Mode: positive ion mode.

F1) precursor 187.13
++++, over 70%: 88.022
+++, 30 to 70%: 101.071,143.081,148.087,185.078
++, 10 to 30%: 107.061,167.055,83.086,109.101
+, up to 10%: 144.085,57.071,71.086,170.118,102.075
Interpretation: No confident formula. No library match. Retention 14.7 min.

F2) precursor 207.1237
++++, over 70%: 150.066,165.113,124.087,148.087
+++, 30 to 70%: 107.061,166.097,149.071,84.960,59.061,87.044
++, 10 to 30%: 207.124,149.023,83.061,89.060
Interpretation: Fragments with one fitting formula: 124.087 C6H10N3+, 107.061 C6H7N2+, 89.060 C4H9O2+, 87.044 C4H7O2+, 83.061 C4H7N2+, 59.061 C2H7N2+. No confident formula. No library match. Retention 14.7 min.

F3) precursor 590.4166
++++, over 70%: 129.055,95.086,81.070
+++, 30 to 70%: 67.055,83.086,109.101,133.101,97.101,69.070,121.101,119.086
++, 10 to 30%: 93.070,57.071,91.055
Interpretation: Fragments with one fitting formula: 133.101 C10H13+, 129.055 C6H9O3+, 109.101 C8H13+, 97.101 C7H13+, 95.086 C7H11+, 83.086 C6H11+, 81.070 C6H9+, 67.055 C5H7+. No confident formula. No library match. Retention 14.7 min.

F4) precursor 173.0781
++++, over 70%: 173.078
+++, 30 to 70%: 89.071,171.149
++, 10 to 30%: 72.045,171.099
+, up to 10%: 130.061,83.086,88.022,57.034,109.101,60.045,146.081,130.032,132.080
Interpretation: No confident formula. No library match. Retention 14.7 min.

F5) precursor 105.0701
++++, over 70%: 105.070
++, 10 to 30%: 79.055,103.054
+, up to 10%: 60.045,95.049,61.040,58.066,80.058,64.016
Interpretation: Fragments with one fitting formula: 103.054 C8H7+, 79.055 C6H7+. No confident formula. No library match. Retention 14.7 min.

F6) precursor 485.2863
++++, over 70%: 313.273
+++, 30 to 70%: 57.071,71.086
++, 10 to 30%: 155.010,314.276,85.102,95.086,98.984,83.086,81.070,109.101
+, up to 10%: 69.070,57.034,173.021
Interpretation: Fragments with one fitting formula: 109.101 C8H13+, 95.086 C7H11+, 85.102 C6H13+, 83.086 C6H11+, 81.070 C6H9+, 71.086 C5H11+, 69.070 C5H9+, 57.071 C4H9+. No confident formula. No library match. Retention 14.7 min.

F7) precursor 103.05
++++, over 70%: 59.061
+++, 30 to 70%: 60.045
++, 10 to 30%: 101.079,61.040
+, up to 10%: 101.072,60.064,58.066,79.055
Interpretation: Fragments with one fitting formula: 60.045 C2H6NO+, 59.061 C2H7N2+. No confident formula. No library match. Retention 14.7 min.

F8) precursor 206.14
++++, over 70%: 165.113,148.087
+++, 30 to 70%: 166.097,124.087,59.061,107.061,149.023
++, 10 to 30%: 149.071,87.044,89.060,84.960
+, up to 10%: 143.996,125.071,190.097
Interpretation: Fragments with one fitting formula: 124.087 C6H10N3+, 107.061 C6H7N2+, 89.060 C4H9O2+, 87.044 C4H7O2+, 59.061 C2H7N2+. No confident formula. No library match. Retention 14.7 min.

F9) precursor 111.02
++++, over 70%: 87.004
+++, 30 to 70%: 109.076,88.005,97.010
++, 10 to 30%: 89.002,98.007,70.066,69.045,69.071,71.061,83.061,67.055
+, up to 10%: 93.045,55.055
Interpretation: No confident formula. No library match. Retention 14.8 min.

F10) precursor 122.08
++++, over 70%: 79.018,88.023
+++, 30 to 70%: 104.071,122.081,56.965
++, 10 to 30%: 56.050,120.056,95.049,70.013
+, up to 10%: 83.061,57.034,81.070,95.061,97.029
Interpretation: Fragments with one fitting formula: 104.071 C4H10NO2+. No confident formula. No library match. Retention 14.8 min.

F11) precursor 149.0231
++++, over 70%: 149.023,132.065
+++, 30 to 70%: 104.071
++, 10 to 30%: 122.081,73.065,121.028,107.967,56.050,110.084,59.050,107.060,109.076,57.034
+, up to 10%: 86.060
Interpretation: Fragments with one fitting formula: 86.060 C4H8NO+, 57.034 C3H5O+. No confident formula. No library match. Retention 14.8 min.

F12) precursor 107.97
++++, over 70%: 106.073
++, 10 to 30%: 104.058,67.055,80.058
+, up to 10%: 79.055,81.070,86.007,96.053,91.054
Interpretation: No confident formula. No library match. Retention 14.8 min.

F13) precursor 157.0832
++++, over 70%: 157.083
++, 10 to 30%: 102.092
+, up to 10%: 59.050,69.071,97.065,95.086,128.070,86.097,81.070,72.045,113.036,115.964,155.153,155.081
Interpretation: Fragments with one fitting formula: 59.050 C3H7O+. No confident formula. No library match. Retention 14.8 min.

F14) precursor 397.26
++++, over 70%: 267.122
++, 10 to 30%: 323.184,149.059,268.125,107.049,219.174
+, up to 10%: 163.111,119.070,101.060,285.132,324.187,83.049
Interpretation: Fragments with one fitting formula: 119.070 C5H11O3+, 107.049 C7H7O+, 101.060 C5H9O2+. No confident formula. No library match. Retention 14.8 min.

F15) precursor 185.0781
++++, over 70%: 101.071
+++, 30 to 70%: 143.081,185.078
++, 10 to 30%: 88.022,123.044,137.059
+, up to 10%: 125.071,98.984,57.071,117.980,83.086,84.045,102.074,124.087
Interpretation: Fragments with one fitting formula: 124.087 C6H10N3+, 83.086 C6H11+. No confident formula. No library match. Retention 14.8 min.

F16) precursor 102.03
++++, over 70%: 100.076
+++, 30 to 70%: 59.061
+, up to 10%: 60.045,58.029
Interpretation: No confident formula. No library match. Retention 14.8 min.

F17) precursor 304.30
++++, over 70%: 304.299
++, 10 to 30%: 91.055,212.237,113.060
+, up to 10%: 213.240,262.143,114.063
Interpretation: Fragments with one fitting formula: 91.055 C7H7+. No confident formula. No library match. Retention 14.9 min.

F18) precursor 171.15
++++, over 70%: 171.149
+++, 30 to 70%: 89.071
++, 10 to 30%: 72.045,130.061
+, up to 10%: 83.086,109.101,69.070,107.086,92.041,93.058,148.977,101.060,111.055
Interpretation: Fragments with one fitting formula: 109.101 C8H13+, 89.071 C3H9N2O+, 83.086 C6H11+, 72.045 C3H6NO+, 69.070 C5H9+. No confident formula. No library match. Retention 14.9 min.

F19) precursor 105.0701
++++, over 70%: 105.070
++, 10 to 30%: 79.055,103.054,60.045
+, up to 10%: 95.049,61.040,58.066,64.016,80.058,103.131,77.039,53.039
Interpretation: Fragments with one fitting formula: 103.054 C8H7+, 79.055 C6H7+. No confident formula. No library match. Retention 14.9 min.

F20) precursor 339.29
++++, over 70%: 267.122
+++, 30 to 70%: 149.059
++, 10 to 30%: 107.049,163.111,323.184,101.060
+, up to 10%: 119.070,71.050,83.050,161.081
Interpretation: Fragments with one fitting formula: 119.070 C5H11O3+, 107.049 C7H7O+, 101.060 C5H9O2+, 83.050 C5H7O+, 71.050 C4H7O+. No confident formula. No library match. Retention 14.9 min.

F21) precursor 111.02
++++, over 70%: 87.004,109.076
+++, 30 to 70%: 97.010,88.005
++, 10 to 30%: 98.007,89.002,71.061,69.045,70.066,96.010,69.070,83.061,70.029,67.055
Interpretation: No confident formula. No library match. Retention 15.0 min.

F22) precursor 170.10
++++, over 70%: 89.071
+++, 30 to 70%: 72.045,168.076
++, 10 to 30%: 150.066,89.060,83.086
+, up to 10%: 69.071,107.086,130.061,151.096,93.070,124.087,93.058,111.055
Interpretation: Fragments with one fitting formula: 107.086 C8H11+, 93.070 C7H9+, 89.071 C3H9N2O+, 83.086 C6H11+, 69.071 C5H9+. No confident formula. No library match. Retention 15.0 min.

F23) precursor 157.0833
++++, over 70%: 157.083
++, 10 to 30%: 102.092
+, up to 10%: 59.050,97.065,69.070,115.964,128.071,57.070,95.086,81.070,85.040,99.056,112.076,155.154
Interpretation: Fragments with one fitting formula: 128.071 C6H10NO2+, 112.076 C6H10NO+, 99.056 C4H7N2O+, 85.040 C3H5N2O+, 59.050 C3H7O+, 57.070 C4H9+. No confident formula. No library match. Retention 15.0 min.

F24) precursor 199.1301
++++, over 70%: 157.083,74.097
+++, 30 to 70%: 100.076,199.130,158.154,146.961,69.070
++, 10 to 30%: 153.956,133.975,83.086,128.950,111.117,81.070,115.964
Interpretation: No confident formula. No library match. Retention 15.0 min.

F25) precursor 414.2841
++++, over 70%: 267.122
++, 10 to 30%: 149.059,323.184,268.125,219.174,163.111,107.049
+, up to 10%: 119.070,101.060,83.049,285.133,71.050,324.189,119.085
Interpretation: Fragments with one fitting formula: 119.070 C5H11O3+, 107.049 C7H7O+, 101.060 C5H9O2+, 83.049 C5H7O+. No confident formula. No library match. Retention 15.0 min.

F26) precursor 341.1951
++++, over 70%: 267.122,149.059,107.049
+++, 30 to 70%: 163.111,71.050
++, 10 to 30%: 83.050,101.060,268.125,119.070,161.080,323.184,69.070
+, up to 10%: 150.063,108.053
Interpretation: Fragments with one fitting formula: 119.070 C5H11O3+, 107.049 C7H7O+, 101.060 C5H9O2+, 83.050 C5H7O+, 71.050 C4H7O+, 69.070 C5H9+. No confident formula. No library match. Retention 15.0 min.

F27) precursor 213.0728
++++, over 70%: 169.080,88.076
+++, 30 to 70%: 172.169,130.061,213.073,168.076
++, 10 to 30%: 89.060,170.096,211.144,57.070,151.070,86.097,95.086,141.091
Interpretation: Fragments with one fitting formula: 89.060 C4H9O2+, 57.070 C4H9+. No confident formula. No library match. Retention 15.0 min.

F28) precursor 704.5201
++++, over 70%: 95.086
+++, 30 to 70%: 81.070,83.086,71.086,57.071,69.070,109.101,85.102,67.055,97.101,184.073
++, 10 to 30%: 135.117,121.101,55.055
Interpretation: Fragments with one fitting formula: 109.101 C8H13+, 95.086 C7H11+, 85.102 C6H13+, 83.086 C6H11+, 81.070 C6H9+, 71.086 C5H11+, 69.070 C5H9+, 57.071 C4H9+. No confident formula. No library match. Retention 15.0 min.

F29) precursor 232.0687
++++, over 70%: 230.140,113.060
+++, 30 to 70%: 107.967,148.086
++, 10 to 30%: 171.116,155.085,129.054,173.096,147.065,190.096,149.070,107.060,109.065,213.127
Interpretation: Fragments with one fitting formula: 113.060 C6H9O2+, 109.065 C7H9O+, 107.060 C6H7N2+. No confident formula. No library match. Retention 15.0 min.

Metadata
Source: Nostoc punctiforme
MS platform: Q Exactive
Study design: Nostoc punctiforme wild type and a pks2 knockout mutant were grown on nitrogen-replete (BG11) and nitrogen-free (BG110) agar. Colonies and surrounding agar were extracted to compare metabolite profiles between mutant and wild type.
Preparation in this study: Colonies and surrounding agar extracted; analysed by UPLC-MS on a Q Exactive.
Strain: ATCC 29133 (PCC 73102)
Medium: BG11 agar (with nitrogen)
Extract: colony and surrounding agar
Genotype: wild type
Study: Nostoc punctiforme ATCC 29133
Repository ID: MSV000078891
